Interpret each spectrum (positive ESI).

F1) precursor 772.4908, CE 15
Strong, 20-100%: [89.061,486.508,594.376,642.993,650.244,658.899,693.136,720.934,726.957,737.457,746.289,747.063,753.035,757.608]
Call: Precursor loses H2O + NH3 to 737.457. No confident formula. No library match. The spectrum may be mixed. Retention time: 781 s.

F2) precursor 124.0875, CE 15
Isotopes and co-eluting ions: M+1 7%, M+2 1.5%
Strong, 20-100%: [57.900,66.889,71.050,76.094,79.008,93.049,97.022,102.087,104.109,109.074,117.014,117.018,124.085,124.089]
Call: Best ion formula, uncertain: C6H10N3+. A better scan would help confirm this. Some main peaks are unassigned, so the spectrum may be mixed. Retention time: 793 s.

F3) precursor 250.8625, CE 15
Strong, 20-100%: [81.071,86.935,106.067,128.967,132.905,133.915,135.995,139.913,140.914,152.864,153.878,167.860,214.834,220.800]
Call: No confident formula. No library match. Retention time: 813 s.

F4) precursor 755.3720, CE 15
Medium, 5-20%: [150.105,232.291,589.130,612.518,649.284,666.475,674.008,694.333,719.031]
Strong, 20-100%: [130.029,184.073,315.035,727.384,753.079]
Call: No confident formula. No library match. The spectrum may be mixed. Retention time: 815 s.

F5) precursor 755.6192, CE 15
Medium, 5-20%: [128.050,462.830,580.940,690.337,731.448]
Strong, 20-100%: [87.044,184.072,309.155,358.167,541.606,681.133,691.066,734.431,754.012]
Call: No confident formula. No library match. The spectrum may be mixed. Retention time: 820 s.

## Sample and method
Mass spectrometer: Waters SYNAPT G2-S
